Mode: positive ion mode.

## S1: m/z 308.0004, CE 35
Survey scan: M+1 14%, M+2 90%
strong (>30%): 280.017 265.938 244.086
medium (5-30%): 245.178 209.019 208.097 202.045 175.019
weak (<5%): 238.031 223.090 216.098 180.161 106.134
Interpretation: Reads as inorganic or metal-containing ion. This scan alone may not settle the call. Estimated probability 0.78. tR 246 s.

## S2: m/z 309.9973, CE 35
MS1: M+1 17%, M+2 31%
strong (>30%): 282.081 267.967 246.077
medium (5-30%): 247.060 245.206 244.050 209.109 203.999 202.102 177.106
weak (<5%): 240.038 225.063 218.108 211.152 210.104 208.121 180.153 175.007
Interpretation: Reads as inorganic or metal-containing ion. This scan alone may not settle the call. Estimated probability 0.78. tR 247 s.

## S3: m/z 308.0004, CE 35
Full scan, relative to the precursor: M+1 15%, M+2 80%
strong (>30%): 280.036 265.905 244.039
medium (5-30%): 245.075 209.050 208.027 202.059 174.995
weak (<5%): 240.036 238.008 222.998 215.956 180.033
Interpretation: Reads as inorganic or metal-containing ion. This scan alone may not settle the call. Estimated probability 0.78. tR 244 s.

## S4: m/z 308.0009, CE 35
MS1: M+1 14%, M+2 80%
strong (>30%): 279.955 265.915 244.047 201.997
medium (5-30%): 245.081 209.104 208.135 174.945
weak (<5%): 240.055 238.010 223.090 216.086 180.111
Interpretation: Reads as inorganic or metal-containing ion. This scan alone may not settle the call. Estimated probability 0.78. tR 242 s.

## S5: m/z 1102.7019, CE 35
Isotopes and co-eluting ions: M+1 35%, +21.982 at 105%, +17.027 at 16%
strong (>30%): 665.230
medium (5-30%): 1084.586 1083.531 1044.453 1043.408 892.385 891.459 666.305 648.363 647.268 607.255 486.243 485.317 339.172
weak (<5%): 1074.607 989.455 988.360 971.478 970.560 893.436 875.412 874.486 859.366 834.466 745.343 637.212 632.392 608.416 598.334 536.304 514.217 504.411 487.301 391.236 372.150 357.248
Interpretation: Tentatively Aureobasidin A, CCC(C)C1NC(=O)C2CCCN2C(=O)C(Cc2ccccc2)N(C)C(=O)C(Cc2ccccc2)NC(=O)C(C(C)C)N(C)C(=O)C(C(C)CC)OC(=O)C(C(C)(C)O)N(C)C(=O)C(CC(C)C)NC(=O)C(C(C)C)N(C)C1=O or a related isomer (C60H92N8O11, [M+H]+). The selected precursor is its M+1 isotope peak. Estimated probability 0.52. tR 245 s.

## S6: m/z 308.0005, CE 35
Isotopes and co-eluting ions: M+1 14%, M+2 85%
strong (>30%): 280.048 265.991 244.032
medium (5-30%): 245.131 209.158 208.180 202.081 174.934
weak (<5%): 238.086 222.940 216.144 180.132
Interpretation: Reads as inorganic or metal-containing ion. This scan alone may not settle the call. Estimated probability 0.78. tR 253 s.

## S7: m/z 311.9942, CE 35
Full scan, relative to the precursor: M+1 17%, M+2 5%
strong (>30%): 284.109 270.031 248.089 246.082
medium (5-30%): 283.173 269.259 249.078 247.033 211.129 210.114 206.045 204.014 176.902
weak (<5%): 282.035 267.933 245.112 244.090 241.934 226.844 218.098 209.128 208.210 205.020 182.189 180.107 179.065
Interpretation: Reads as metal adduct ion. This scan alone may not settle the call. Estimated probability 0.69. tR 249 s.

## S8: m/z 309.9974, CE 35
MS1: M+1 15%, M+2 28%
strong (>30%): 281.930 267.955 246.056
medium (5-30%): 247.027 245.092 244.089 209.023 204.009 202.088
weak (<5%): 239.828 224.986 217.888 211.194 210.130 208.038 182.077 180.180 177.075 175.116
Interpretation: Reads as inorganic or metal-containing ion. This scan alone may not settle the call. Estimated probability 0.78. tR 246 s.

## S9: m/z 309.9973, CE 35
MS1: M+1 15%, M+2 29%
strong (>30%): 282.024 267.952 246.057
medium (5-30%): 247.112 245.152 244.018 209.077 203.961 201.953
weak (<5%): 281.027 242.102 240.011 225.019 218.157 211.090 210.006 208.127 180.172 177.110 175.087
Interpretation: Reads as inorganic or metal-containing ion. This scan alone may not settle the call. Estimated probability 0.78. tR 249 s.

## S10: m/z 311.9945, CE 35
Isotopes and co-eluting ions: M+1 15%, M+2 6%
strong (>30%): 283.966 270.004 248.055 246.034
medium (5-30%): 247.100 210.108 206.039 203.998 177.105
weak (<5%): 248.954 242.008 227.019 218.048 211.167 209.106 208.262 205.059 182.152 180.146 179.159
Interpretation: Reads as metal adduct ion. This scan alone may not settle the call. Estimated probability 0.69. tR 252 s.

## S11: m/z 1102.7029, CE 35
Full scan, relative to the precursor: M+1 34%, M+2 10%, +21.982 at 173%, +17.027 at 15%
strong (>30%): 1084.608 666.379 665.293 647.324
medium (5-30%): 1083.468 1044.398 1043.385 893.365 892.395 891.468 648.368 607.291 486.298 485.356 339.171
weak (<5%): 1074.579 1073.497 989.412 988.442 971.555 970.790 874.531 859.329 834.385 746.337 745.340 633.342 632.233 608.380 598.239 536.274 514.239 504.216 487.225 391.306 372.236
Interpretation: Tentatively Aureobasidin A, CCC(C)C1NC(=O)C2CCCN2C(=O)C(Cc2ccccc2)N(C)C(=O)C(Cc2ccccc2)NC(=O)C(C(C)C)N(C)C(=O)C(C(C)CC)OC(=O)C(C(C)(C)O)N(C)C(=O)C(CC(C)C)NC(=O)C(C(C)C)N(C)C1=O or a related isomer (C60H92N8O11, [M+H]+). The selected precursor is its M+1 isotope peak. Estimated probability 0.52. tR 246 s.

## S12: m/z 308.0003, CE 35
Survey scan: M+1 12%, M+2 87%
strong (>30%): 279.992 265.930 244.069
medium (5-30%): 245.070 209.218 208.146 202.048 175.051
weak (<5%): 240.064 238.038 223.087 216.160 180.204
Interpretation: Reads as inorganic or metal-containing ion. This scan alone may not settle the call. Estimated probability 0.78. tR 249 s.

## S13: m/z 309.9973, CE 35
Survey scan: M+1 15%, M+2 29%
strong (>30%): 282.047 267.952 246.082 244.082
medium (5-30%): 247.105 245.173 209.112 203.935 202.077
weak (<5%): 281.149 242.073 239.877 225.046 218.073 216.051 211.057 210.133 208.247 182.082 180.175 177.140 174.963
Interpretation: Reads as inorganic or metal-containing ion. This scan alone may not settle the call. Estimated probability 0.78. tR 244 s.

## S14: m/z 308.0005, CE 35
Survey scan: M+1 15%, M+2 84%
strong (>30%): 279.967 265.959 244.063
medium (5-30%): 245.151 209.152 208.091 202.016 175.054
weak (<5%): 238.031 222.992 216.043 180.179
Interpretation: Reads as inorganic or metal-containing ion. This scan alone may not settle the call. Estimated probability 0.78. tR 250 s.

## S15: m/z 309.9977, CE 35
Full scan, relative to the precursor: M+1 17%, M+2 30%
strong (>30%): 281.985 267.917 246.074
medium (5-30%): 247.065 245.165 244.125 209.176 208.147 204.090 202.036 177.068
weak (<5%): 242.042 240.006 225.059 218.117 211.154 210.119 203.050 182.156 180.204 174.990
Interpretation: Reads as inorganic or metal-containing ion. This scan alone may not settle the call. Estimated probability 0.78. tR 243 s.

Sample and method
Organism listed for the study: Brassica oleracea var. capitata
Acquired on: LTQ-FT (Thermo Fisher Scientific)
Run details: tissue: leaf; cultivar: YR Tenkuu; organism: Brassica oleracea var. capitata
Title: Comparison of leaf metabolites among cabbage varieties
